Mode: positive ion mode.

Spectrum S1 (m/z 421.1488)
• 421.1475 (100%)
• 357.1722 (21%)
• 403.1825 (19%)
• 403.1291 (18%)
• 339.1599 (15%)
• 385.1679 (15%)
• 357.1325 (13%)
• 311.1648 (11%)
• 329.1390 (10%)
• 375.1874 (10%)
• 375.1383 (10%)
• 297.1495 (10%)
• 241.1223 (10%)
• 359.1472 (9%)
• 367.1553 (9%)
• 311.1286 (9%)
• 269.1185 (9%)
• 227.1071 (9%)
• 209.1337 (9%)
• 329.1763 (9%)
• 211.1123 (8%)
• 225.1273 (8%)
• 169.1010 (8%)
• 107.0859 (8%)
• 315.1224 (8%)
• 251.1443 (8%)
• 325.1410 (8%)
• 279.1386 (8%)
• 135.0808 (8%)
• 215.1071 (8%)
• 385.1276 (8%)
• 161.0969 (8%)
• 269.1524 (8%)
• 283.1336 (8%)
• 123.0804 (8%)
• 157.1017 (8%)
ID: Composition C21H25O9+; not identified further. This scan alone may not settle the call. It comes off at 5.3 min.
Assigned peaks: 107.0859 C8H11+ | 123.0804 C8H11O+ | 135.0808 C9H11O+ | 157.1017 C12H13+ | 161.0969 C11H13O+ | 169.1010 C13H13+ | 211.1123 C15H15O+ | 215.1071 C14H15O2+ | 225.1273 C16H17O+ | 227.1071 C15H15O2+ | 241.1223 C16H17O2+ | 279.1386 C19H19O2+ | 283.1336 C18H19O3+ | 297.1495 C19H21O3+ | 311.1286 C19H19O4+ | 315.1224 C18H19O5+ | 329.1390 C19H21O5+ (C2H4O4 lost) | 357.1325 C20H21O6+ (CH2O2 + H2O lost) | 385.1276 C21H21O7+ (2 H2O lost) | 421.1475 precursor

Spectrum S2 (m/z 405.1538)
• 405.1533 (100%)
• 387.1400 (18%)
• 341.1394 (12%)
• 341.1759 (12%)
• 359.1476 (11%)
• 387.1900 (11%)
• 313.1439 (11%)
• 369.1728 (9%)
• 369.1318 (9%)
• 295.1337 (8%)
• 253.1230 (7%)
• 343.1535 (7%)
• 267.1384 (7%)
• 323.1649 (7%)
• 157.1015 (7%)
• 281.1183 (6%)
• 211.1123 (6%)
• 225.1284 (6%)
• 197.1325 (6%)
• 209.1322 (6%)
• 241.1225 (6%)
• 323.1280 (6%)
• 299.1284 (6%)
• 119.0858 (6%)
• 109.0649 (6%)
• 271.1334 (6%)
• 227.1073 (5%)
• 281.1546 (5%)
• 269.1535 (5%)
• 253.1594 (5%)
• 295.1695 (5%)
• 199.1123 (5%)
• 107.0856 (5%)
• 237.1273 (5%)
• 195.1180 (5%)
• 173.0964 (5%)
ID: Likely calcium adduct ion: CaC15H29N2O8+. It comes off at 5.3 min.

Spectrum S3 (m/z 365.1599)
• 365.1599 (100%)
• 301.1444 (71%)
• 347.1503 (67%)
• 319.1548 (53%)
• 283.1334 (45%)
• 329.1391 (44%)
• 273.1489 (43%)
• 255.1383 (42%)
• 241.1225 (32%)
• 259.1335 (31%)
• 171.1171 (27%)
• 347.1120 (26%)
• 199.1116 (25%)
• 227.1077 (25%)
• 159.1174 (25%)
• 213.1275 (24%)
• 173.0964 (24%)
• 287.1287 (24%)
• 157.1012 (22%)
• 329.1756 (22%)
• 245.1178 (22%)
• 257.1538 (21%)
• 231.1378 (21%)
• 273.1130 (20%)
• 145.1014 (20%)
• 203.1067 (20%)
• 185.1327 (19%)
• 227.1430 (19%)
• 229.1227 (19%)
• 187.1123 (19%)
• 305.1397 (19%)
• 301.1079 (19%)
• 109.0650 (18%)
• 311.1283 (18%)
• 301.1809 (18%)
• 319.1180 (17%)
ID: Likely formula C19H24O7 ([M+H]+, ion C19H25O7+). It comes off at 5.3 min.
Assigned peaks: 109.0650 C7H9O+ | 145.1014 C11H13+ | 157.1012 C12H13+ | 159.1174 C12H15+ | 171.1171 C13H15+ | 173.0964 C12H13O+ | 185.1327 C14H17+ | 187.1123 C13H15O+ | 199.1116 C14H15O+ | 203.1067 C13H15O2+ | 213.1275 C15H17O+ | 227.1077 C15H15O2+ | 227.1430 C16H19O+ | 229.1227 C15H17O2+ | 231.1378 C15H19O2+ | 241.1225 C16H17O2+ | 245.1178 C15H17O3+ | 255.1383 C17H19O2+ | 257.1538 C17H21O2+ | 259.1335 C16H19O3+ | 273.1130 C16H17O4+ (C3H8O3 lost) | 273.1489 C17H21O3+ (C2H4O4 lost) | 283.1334 C18H19O3+ (CH6O4 lost) | 287.1287 C17H19O4+ (C2H6O3 lost) | 301.1079 C17H17O5+ (C2H8O2 lost) | 301.1444 C18H21O4+ (CH2O2 + H2O lost) | 311.1283 C19H19O4+ (3 H2O lost) | 319.1180 C17H19O6+ (C2H6O lost) | 319.1548 C18H23O5+ (CH2O2 lost) | 329.1391 C19H21O5+ (2 H2O lost) | 365.1599 precursor

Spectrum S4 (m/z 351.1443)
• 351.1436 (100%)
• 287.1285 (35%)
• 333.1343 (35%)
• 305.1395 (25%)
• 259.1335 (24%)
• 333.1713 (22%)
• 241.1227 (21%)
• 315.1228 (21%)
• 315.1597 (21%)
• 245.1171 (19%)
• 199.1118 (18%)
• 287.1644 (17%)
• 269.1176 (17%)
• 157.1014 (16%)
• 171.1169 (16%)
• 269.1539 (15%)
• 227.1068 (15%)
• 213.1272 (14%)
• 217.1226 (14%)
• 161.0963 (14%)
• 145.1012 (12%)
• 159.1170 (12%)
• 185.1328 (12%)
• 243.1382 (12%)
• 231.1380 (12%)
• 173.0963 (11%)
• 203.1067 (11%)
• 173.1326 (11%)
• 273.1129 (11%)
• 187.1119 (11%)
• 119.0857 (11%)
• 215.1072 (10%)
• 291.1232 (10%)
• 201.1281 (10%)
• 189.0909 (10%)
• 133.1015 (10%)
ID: Likely formula C18H22O7 ([M+H]+, ion C18H23O7+). It comes off at 5.3 min.
Assigned peaks: 119.0857 C9H11+ | 133.1015 C10H13+ | 145.1012 C11H13+ | 157.1014 C12H13+ | 159.1170 C12H15+ | 161.0963 C11H13O+ | 171.1169 C13H15+ | 173.0963 C12H13O+ | 173.1326 C13H17+ | 185.1328 C14H17+ | 187.1119 C13H15O+ | 189.0909 C12H13O2+ | 199.1118 C14H15O+ | 201.1281 C14H17O+ | 203.1067 C13H15O2+ | 213.1272 C15H17O+ | 215.1072 C14H15O2+ | 217.1226 C14H17O2+ | 227.1068 C15H15O2+ | 231.1380 C15H19O2+ | 241.1227 C16H17O2+ | 243.1382 C16H19O2+ | 245.1171 C15H17O3+ | 259.1335 C16H19O3+ (C2H4O4 lost) | 269.1176 C17H17O3+ (CH6O4 lost) | 273.1129 C16H17O4+ (C2H6O3 lost) | 287.1285 C17H19O4+ (CH2O2 + H2O lost) | 291.1232 C16H19O5+ (C2H4O2 lost) | 305.1395 C17H21O5+ (CH2O2 lost) | 315.1228 C18H19O5+ (2 H2O lost) | 333.1343 C18H21O6+ (H2O lost) | 351.1436 precursor

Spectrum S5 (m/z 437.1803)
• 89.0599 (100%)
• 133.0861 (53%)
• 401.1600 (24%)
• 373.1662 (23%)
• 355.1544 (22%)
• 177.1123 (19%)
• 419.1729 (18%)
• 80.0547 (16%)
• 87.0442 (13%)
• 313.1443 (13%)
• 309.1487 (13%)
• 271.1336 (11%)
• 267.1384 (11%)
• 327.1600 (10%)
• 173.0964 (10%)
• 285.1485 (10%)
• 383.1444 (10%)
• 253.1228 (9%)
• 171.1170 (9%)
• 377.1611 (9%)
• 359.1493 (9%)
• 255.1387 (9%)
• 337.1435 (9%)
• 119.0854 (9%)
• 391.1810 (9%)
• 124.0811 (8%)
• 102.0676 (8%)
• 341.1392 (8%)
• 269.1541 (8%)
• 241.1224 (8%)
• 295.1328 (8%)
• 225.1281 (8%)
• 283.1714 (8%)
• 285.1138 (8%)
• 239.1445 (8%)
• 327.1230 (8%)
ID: Ion formula probably C22H29O9+. It comes off at 5.3 min.
Assigned peaks: 87.0442 C4H7O2+ | 89.0599 C4H9O2+ | 119.0854 C9H11+ | 133.0861 C6H13O3+ | 171.1170 C13H15+ | 173.0964 C12H13O+ | 177.1123 C8H17O4+ | 225.1281 C16H17O+ | 241.1224 C16H17O2+ | 253.1228 C17H17O2+ | 255.1387 C17H19O2+ | 267.1384 C18H19O2+ | 269.1541 C18H21O2+ | 271.1336 C17H19O3+ | 285.1485 C18H21O3+ | 295.1328 C19H19O3+ | 309.1487 C20H21O3+ | 313.1443 C19H21O4+ | 327.1230 C19H19O5+ | 327.1600 C20H23O4+ | 337.1435 C21H21O4+ | 341.1392 C20H21O5+ (C2H8O4 lost) | 355.1544 C21H23O5+ (CH6O4 lost) | 359.1493 C20H23O6+ (C2H6O3 lost) | 401.1600 C22H25O7+ (2 H2O lost)

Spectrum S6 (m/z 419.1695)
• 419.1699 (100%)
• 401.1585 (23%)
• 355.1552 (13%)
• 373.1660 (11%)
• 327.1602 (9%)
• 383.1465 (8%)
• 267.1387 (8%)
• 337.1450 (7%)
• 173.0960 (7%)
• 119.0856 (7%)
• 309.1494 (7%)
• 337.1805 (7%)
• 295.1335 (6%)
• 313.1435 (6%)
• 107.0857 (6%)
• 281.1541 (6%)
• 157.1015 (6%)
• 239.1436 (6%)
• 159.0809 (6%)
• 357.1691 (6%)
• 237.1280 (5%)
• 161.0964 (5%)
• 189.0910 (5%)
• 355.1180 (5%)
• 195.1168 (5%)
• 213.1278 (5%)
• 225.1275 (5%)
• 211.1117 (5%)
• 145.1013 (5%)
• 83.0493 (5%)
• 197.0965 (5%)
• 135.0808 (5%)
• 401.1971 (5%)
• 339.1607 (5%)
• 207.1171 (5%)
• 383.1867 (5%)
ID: Composition C22H27O8+; not identified further. It comes off at 5.3 min.
Assigned peaks: 83.0493 C5H7O+ | 107.0857 C8H11+ | 119.0856 C9H11+ | 135.0808 C9H11O+ | 145.1013 C11H13+ | 157.1015 C12H13+ | 159.0809 C11H11O+ | 161.0964 C11H13O+ | 173.0960 C12H13O+ | 189.0910 C12H13O2+ | 195.1168 C15H15+ | 197.0965 C14H13O+ | 207.1171 C16H15+ | 211.1117 C15H15O+ | 213.1278 C15H17O+ | 225.1275 C16H17O+ | 237.1280 C17H17O+ | 239.1436 C17H19O+ | 267.1387 C18H19O2+ | 281.1541 C19H21O2+ | 295.1335 C19H19O3+ | 309.1494 C20H21O3+ | 313.1435 C19H21O4+ | 327.1602 C20H23O4+ (C2H4O4 lost) | 355.1180 C20H19O6+ (C2H8O2 lost) | 355.1552 C21H23O5+ (CH2O2 + H2O lost) | 357.1691 C21H25O5+ (CH2O3 lost) | 419.1699 precursor

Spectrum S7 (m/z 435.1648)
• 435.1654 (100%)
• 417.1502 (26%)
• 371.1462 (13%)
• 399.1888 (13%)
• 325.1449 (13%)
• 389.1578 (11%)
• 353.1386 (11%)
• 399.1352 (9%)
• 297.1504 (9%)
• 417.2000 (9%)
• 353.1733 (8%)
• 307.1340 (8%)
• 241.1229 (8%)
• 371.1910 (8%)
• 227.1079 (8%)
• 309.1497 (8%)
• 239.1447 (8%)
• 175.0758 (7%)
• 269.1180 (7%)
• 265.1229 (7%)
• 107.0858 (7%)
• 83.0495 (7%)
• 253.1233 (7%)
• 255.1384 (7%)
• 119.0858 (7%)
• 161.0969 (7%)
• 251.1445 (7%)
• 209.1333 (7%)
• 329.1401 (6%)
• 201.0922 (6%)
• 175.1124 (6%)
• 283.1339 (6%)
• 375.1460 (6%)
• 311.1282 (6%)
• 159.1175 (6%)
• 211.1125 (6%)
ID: Ion formula probably C22H27O9+. It comes off at 5.3 min.

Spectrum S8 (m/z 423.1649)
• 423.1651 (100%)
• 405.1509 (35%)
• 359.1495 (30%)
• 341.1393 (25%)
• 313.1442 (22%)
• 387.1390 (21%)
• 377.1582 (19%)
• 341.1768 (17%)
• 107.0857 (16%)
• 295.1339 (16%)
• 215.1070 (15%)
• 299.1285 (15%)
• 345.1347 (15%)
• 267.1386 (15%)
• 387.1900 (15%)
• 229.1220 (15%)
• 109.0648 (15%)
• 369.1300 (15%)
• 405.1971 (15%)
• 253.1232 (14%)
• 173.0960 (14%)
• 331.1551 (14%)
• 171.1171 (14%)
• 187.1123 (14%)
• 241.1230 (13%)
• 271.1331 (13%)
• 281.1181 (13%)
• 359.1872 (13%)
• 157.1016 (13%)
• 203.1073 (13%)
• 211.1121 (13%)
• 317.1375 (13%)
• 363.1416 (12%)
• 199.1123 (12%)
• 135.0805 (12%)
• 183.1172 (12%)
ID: Likely formula C21H26O9 ([M+H]+, ion C21H27O9+). Likely class: Prenol lipids. It comes off at 5.4 min.
Assigned peaks: 107.0857 C8H11+ | 109.0648 C7H9O+ | 135.0805 C9H11O+ | 157.1016 C12H13+ | 171.1171 C13H15+ | 173.0960 C12H13O+ | 183.1172 C14H15+ | 187.1123 C13H15O+ | 199.1123 C14H15O+ | 203.1073 C13H15O2+ | 211.1121 C15H15O+ | 215.1070 C14H15O2+ | 229.1220 C15H17O2+ | 241.1230 C16H17O2+ | 253.1232 C17H17O2+ | 267.1386 C18H19O2+ | 271.1331 C17H19O3+ | 281.1181 C18H17O3+ | 295.1339 C19H19O3+ | 299.1285 C18H19O4+ | 313.1442 C19H21O4+ | 331.1551 C19H23O5+ (C2H4O4 lost) | 341.1393 C20H21O5+ (CH6O4 lost) | 359.1495 C20H23O6+ (CH2O2 + H2O lost) | 423.1651 precursor

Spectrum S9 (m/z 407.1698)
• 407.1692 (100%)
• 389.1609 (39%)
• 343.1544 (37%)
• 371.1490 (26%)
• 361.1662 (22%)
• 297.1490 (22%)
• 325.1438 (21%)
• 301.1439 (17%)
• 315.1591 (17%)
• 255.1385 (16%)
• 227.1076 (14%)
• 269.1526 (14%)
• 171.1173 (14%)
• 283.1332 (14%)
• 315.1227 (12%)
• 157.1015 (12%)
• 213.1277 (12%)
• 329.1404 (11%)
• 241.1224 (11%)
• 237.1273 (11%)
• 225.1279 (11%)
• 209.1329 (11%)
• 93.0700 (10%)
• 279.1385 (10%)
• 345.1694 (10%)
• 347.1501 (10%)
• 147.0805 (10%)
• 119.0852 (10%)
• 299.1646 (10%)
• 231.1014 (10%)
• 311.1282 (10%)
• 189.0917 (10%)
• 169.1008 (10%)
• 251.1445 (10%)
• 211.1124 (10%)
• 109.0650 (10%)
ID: Likely formula C21H26O8 ([M+H]+, ion C21H27O8+). It comes off at 5.4 min.
Assigned peaks: 93.0700 C7H9+ | 109.0650 C7H9O+ | 119.0852 C9H11+ | 147.0805 C10H11O+ | 157.1015 C12H13+ | 169.1008 C13H13+ | 171.1173 C13H15+ | 189.0917 C12H13O2+ | 209.1329 C16H17+ | 211.1124 C15H15O+ | 213.1277 C15H17O+ | 225.1279 C16H17O+ | 227.1076 C15H15O2+ | 231.1014 C14H15O3+ | 237.1273 C17H17O+ | 241.1224 C16H17O2+ | 255.1385 C17H19O2+ | 279.1385 C19H19O2+ | 283.1332 C18H19O3+ | 297.1490 C19H21O3+ | 299.1646 C19H23O3+ | 301.1439 C18H21O4+ | 311.1282 C19H19O4+ (C2H8O4 lost) | 315.1227 C18H19O5+ (C3H8O3 lost) | 315.1591 C19H23O4+ (C2H4O4 lost) | 325.1438 C20H21O4+ (CH6O4 lost) | 343.1544 C20H23O5+ (CH2O2 + H2O lost) | 345.1694 C20H25O5+ (CH2O3 lost) | 347.1501 C19H23O6+ (C2H4O2 lost) | 371.1490 C21H23O6+ (2 H2O lost) | 407.1692 precursor

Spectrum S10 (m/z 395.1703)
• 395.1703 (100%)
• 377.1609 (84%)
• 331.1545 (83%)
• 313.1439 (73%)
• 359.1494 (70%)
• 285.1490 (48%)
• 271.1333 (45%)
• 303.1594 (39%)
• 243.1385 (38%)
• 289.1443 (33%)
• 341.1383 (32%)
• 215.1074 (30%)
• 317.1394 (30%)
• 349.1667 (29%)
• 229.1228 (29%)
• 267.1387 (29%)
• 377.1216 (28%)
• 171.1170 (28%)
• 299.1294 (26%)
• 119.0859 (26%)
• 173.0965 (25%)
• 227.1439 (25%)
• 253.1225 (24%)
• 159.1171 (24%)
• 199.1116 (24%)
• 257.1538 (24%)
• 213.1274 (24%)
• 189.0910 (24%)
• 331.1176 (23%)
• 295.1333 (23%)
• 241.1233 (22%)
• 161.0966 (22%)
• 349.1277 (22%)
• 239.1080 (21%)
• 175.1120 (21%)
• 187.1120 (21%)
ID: Likely formula C20H26O8 ([M+H]+, ion C20H27O8+). It comes off at 5.4 min.
Assigned peaks: 119.0859 C9H11+ | 159.1171 C12H15+ | 161.0966 C11H13O+ | 171.1170 C13H15+ | 173.0965 C12H13O+ | 175.1120 C12H15O+ | 187.1120 C13H15O+ | 189.0910 C12H13O2+ | 199.1116 C14H15O+ | 213.1274 C15H17O+ | 215.1074 C14H15O2+ | 227.1439 C16H19O+ | 229.1228 C15H17O2+ | 241.1233 C16H17O2+ | 243.1385 C16H19O2+ | 253.1225 C17H17O2+ | 257.1538 C17H21O2+ | 267.1387 C18H19O2+ | 271.1333 C17H19O3+ | 285.1490 C18H21O3+ | 289.1443 C17H21O4+ | 295.1333 C19H19O3+ | 303.1594 C18H23O4+ (C2H4O4 lost) | 313.1439 C19H21O4+ (CH6O4 lost) | 317.1394 C18H21O5+ (C2H6O3 lost) | 331.1176 C18H19O6+ (C2H8O2 lost) | 331.1545 C19H23O5+ (CH2O2 + H2O lost) | 341.1383 C20H21O5+ (3 H2O lost) | 349.1277 C18H21O7+ (C2H6O lost) | 359.1494 C20H23O6+ (2 H2O lost) | 395.1703 precursor

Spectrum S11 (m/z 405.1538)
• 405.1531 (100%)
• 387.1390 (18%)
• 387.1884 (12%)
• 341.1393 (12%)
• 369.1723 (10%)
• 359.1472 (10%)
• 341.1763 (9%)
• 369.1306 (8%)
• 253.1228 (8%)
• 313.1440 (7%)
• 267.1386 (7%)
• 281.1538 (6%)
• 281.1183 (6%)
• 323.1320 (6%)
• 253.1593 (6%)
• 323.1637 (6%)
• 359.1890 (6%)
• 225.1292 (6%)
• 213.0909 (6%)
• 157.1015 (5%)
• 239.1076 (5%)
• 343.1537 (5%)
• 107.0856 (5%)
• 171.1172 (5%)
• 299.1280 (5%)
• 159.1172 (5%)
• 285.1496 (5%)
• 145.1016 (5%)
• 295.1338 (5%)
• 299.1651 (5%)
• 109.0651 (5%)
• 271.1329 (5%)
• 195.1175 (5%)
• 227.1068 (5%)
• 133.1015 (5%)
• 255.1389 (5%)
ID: Ion formula probably C21H25O8+. This scan alone may not settle the call. It comes off at 5.4 min.
Assigned peaks: 107.0856 C8H11+ | 109.0651 C7H9O+ | 133.1015 C10H13+ | 145.1016 C11H13+ | 157.1015 C12H13+ | 159.1172 C12H15+ | 171.1172 C13H15+ | 195.1175 C15H15+ | 213.0909 C14H13O2+ | 227.1068 C15H15O2+ | 239.1076 C16H15O2+ | 253.1228 C17H17O2+ | 253.1593 C18H21O+ | 255.1389 C17H19O2+ | 267.1386 C18H19O2+ | 271.1329 C17H19O3+ | 281.1183 C18H17O3+ | 281.1538 C19H21O2+ | 285.1496 C18H21O3+ | 295.1338 C19H19O3+ | 299.1280 C18H19O4+ | 299.1651 C19H23O3+ | 313.1440 C19H21O4+ (C2H4O4 lost) | 341.1393 C20H21O5+ (CH2O2 + H2O lost) | 343.1537 C20H23O5+ (CH2O3 lost) | 405.1531 precursor

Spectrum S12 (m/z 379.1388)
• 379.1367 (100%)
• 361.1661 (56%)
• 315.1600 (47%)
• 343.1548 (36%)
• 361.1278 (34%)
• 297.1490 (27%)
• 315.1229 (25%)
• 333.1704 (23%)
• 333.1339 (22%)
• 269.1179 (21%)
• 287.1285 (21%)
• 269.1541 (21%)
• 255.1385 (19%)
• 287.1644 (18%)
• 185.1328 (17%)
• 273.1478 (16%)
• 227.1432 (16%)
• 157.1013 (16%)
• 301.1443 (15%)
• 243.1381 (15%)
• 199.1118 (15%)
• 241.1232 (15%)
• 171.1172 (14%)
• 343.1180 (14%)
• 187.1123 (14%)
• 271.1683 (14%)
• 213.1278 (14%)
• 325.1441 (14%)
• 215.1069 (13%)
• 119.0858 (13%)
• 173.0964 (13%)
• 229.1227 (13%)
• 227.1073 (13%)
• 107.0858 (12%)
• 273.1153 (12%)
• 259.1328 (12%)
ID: Composition C19H23O8+; not identified further. It comes off at 5.4 min.
Assigned peaks: 107.0858 C8H11+ | 119.0858 C9H11+ | 157.1013 C12H13+ | 171.1172 C13H15+ | 173.0964 C12H13O+ | 185.1328 C14H17+ | 187.1123 C13H15O+ | 199.1118 C14H15O+ | 213.1278 C15H17O+ | 215.1069 C14H15O2+ | 227.1073 C15H15O2+ | 227.1432 C16H19O+ | 229.1227 C15H17O2+ | 241.1232 C16H17O2+ | 243.1381 C16H19O2+ | 255.1385 C17H19O2+ | 259.1328 C16H19O3+ | 269.1179 C17H17O3+ | 273.1478 C17H21O3+ | 287.1285 C17H19O4+ (C2H4O4 lost) | 301.1443 C18H21O4+ (CH2O4 lost) | 315.1229 C18H19O5+ (CH2O2 + H2O lost) | 333.1339 C18H21O6+ (CH2O2 lost) | 343.1180 C19H19O6+ (2 H2O lost) | 361.1278 C19H21O7+ (H2O lost) | 379.1367 precursor

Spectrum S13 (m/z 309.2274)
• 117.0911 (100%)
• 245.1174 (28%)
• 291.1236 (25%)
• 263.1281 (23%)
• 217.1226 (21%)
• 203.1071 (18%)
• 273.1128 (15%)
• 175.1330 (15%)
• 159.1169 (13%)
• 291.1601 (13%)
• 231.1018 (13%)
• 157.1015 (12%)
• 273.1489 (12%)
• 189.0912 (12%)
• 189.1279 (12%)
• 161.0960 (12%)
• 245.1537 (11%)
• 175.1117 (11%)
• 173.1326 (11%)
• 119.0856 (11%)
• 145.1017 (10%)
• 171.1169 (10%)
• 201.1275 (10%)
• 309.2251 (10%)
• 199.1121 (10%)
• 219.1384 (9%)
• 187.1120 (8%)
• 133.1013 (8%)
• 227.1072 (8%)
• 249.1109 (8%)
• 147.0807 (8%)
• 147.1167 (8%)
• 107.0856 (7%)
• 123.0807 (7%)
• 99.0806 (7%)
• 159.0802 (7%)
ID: Likely formula C15H32O6 ([M+H]+, ion C15H33O6+). Some main peaks are unassigned, so the spectrum may be mixed. It comes off at 5.4 min.

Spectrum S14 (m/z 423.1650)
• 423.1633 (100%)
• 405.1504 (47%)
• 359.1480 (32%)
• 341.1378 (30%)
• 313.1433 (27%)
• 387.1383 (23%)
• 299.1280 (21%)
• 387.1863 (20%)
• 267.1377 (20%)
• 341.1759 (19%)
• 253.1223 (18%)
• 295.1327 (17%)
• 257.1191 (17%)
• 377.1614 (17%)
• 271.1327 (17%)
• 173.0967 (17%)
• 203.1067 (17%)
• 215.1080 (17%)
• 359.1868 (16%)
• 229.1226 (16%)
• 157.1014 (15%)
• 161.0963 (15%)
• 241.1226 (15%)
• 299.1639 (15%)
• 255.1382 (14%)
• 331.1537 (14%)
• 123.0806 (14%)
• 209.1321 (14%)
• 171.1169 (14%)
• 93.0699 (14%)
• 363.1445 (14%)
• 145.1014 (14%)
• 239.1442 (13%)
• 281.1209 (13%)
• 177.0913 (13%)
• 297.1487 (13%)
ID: Likely formula C21H26O9 ([M+H]+, ion C21H27O9+). Likely class: Prenol lipids. It comes off at 5.5 min.
Assigned peaks: 93.0699 C7H9+ | 123.0806 C8H11O+ | 145.1014 C11H13+ | 157.1014 C12H13+ | 161.0963 C11H13O+ | 171.1169 C13H15+ | 173.0967 C12H13O+ | 177.0913 C11H13O2+ | 203.1067 C13H15O2+ | 209.1321 C16H17+ | 229.1226 C15H17O2+ | 239.1442 C17H19O+ | 241.1226 C16H17O2+ | 253.1223 C17H17O2+ | 255.1382 C17H19O2+ | 267.1377 C18H19O2+ | 271.1327 C17H19O3+ | 295.1327 C19H19O3+ | 297.1487 C19H21O3+ | 299.1280 C18H19O4+ | 299.1639 C19H23O3+ | 313.1433 C19H21O4+ | 331.1537 C19H23O5+ (C2H4O4 lost) | 341.1378 C20H21O5+ (CH6O4 lost) | 363.1445 C19H23O7+ (C2H4O2 lost) | 423.1633 precursor

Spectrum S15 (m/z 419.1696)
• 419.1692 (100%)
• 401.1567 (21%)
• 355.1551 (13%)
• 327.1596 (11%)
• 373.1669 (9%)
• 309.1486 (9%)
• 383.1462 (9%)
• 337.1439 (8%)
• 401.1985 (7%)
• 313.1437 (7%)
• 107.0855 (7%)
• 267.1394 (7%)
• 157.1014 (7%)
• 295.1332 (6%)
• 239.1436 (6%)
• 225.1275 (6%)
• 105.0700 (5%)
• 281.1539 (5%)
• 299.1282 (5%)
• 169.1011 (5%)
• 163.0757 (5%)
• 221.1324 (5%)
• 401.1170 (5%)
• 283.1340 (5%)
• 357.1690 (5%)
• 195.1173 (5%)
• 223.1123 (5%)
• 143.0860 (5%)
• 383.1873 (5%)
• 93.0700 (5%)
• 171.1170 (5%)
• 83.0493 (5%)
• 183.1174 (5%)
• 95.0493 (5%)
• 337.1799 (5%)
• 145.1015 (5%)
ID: Ion formula probably C22H27O8+. It comes off at 5.5 min.
Assigned peaks: 83.0493 C5H7O+ | 93.0700 C7H9+ | 95.0493 C6H7O+ | 105.0700 C8H9+ | 107.0855 C8H11+ | 143.0860 C11H11+ | 145.1015 C11H13+ | 157.1014 C12H13+ | 163.0757 C10H11O2+ | 169.1011 C13H13+ | 171.1170 C13H15+ | 183.1174 C14H15+ | 195.1173 C15H15+ | 221.1324 C17H17+ | 223.1123 C16H15O+ | 225.1275 C16H17O+ | 239.1436 C17H19O+ | 281.1539 C19H21O2+ | 283.1340 C18H19O3+ | 295.1332 C19H19O3+ | 299.1282 C18H19O4+ | 309.1486 C20H21O3+ | 313.1437 C19H21O4+ | 327.1596 C20H23O4+ (C2H4O4 lost) | 337.1439 C21H21O4+ (CH6O4 lost) | 355.1551 C21H23O5+ (CH2O2 + H2O lost) | 357.1690 C21H25O5+ (CH2O3 lost) | 419.1692 precursor

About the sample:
Source given for the study: environmental samples
MS platform: Q Exactive
This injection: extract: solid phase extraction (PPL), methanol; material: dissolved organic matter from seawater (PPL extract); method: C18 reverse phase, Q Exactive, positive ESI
Study: Lab ETNP 2017 and 2018
